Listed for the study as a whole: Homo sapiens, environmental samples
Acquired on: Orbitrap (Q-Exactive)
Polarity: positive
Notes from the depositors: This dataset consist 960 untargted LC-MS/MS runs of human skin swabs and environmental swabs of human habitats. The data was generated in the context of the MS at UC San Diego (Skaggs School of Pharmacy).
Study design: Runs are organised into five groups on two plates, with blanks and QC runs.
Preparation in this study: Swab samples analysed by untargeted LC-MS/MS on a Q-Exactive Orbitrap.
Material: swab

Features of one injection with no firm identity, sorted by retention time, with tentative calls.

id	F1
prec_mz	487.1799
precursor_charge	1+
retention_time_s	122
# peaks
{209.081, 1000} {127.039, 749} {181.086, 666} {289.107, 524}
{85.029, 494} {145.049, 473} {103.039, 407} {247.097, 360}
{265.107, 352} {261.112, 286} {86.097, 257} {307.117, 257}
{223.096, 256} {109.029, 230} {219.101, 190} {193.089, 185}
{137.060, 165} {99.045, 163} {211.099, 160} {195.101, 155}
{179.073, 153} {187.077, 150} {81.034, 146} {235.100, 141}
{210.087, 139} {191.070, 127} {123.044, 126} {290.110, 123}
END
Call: Mass differences fit C6H12O6 to 307.117. Low-mass fragments fit 109.029 C6H5O2+, 103.039 C4H7O3+, 99.045 C5H7O2+, 86.097 C5H12N+, 85.029 C4H5O2+, 81.034 C5H5O+. Possible markers: 86.097 (leucine or isoleucine immonium).

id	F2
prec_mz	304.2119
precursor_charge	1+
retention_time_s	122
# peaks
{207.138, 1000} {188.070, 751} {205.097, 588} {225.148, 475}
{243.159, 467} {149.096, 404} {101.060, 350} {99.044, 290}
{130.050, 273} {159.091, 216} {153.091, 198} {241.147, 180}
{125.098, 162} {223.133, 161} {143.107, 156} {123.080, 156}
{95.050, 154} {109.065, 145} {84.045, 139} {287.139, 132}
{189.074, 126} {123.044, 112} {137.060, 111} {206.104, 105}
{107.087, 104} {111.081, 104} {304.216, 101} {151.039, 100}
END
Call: Tentative composition C15H30NO5+. A better scan would help confirm this. Estimated probability 0.80.
Peak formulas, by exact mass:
- 243.159 = C13H23O4+ (C2H7NO lost)
- 225.148 = C13H21O3+ (C2H9NO2 lost)
- 223.133 = C13H19O3+ (C2H11NO2 lost)
- 207.138 = C13H19O2+ (C2H11NO3 lost)
- 206.104 = C8H16NO5+ (C7H14 lost)
- 153.091 = C9H13O2+
- 151.039 = C8H7O3+
- 149.096 = C10H13O+
- 143.107 = C8H15O2+
- 137.060 = C8H9O2+
- 123.044 = C7H7O2+
- 111.081 = C7H11O+
- 109.065 = C7H9O+
- 101.060 = C5H9O2+
- 99.044 = C5H7O2+
- 95.050 = C6H7O+

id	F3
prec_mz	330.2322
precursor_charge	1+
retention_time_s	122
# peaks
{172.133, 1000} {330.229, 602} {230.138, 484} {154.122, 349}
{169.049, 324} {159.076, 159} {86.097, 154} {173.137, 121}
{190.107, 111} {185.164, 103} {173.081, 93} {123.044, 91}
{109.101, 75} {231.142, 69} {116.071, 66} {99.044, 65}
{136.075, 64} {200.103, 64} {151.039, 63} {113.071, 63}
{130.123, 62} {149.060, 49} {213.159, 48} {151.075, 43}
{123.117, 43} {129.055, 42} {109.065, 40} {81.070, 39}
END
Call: Low-mass fragments fit 116.071 C5H10NO2+, 113.071 C5H9N2O+, 109.101 C8H13+, 99.044 C5H7O2+, 86.097 C5H12N+. Possible markers: 86.097 (leucine or isoleucine immonium).

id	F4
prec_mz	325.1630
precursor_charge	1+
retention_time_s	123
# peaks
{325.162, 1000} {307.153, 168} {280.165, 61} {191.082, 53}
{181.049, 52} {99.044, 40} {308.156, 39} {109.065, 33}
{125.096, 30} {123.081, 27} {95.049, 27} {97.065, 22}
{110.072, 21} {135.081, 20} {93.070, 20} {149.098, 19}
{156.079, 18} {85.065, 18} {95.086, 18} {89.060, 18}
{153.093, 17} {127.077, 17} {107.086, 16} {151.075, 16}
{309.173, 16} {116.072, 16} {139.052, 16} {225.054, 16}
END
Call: Likely formula C15H26O6 ([M+Na]+, ion C15H26NaO6+). A better scan would help confirm this. Estimated probability 0.75.
Peak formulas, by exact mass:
- 325.162 = C15H26NaO6+ precursor
- 307.153 = C15H24NaO5+ (H2O lost)
- 151.075 = C9H11O2+
- 135.081 = C9H11O+
- 109.065 = C7H9O+
- 107.086 = C8H11+
- 99.044 = C5H7O2+
- 97.065 = C6H9O+
- 95.086 = C7H11+
- 95.049 = C6H7O+
- 93.070 = C7H9+
- 89.060 = C4H9O2+
- 85.065 = C5H9O+

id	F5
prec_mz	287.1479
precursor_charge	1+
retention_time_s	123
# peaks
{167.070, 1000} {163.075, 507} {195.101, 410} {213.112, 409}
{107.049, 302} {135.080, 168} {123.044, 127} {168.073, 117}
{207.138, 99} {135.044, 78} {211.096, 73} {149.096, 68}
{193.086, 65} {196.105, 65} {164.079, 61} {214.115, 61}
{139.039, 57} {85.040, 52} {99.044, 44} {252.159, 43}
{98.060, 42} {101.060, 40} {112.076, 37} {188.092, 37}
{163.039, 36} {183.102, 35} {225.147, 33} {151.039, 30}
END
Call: Likely formula C14H22O6 ([M+H]+, ion C14H23O6+). Estimated probability 0.88.
Possible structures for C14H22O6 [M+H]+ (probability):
- 14% COc1cc(CCCO)cc(OC)c1OC(CO)CO
- 86% none of these
Peak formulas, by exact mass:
- 213.112 = C11H17O4+ (C3H6O2 lost)
- 211.096 = C11H15O4+ (C3H8O2 lost)
- 207.138 = C13H19O2+ (CH4O4 lost)
- 195.101 = C11H15O3+ (C3H8O3 lost)
- 193.086 = C11H13O3+ (C3H10O3 lost)
- 167.070 = C9H11O3+
- 149.096 = C10H13O+
- 139.039 = C7H7O3+
- 135.080 = C9H11O+
- 135.044 = C8H7O2+
- 123.044 = C7H7O2+
- 107.049 = C7H7O+
- 99.044 = C5H7O2+

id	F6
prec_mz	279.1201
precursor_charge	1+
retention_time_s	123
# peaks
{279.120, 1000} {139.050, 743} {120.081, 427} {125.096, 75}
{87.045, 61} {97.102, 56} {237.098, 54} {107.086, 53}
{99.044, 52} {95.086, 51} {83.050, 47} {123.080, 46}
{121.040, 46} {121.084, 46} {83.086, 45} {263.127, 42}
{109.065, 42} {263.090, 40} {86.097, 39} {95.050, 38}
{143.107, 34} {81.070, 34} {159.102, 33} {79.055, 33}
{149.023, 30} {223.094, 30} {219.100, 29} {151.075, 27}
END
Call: Low-mass fragments fit 120.081 C8H10N+, 109.065 C7H9O+, 107.086 C8H11+, 99.044 C5H7O2+, 97.102 C7H13+, 95.086 C7H11+, 95.050 C6H7O+, 87.045 C4H7O2+, 86.097 C5H12N+, 83.086 C6H11+, 83.050 C5H7O+. Possible markers: 120.081 (phenylalanine immonium).

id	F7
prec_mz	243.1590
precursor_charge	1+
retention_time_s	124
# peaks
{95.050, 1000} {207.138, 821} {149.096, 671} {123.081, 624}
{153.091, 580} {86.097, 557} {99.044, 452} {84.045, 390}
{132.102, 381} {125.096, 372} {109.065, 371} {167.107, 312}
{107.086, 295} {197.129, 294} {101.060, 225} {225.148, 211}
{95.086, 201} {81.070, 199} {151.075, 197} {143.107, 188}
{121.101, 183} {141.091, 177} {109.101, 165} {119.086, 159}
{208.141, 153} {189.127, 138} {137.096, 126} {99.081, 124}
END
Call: Mass differences fit H2O to 225.148, 2 H2O to 207.138, 3 H2O to 189.127. Low-mass fragments fit 121.101 C9H13+, 109.101 C8H13+, 109.065 C7H9O+, 107.086 C8H11+, 101.060 C5H9O2+, 99.081 C6H11O+, 99.044 C5H7O2+, 95.086 C7H11+, 95.050 C6H7O+, 86.097 C5H12N+, 81.070 C6H9+. Possible markers: 86.097 (leucine or isoleucine immonium).

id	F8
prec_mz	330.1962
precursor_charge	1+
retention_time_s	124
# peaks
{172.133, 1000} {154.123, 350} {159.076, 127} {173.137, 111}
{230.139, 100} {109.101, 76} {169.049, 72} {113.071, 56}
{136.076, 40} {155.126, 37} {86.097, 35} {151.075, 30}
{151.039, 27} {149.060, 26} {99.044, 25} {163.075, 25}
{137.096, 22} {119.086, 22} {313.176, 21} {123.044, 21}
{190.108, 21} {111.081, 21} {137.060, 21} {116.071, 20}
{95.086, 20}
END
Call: Low-mass fragments fit 113.071 C5H9N2O+, 109.101 C8H13+.
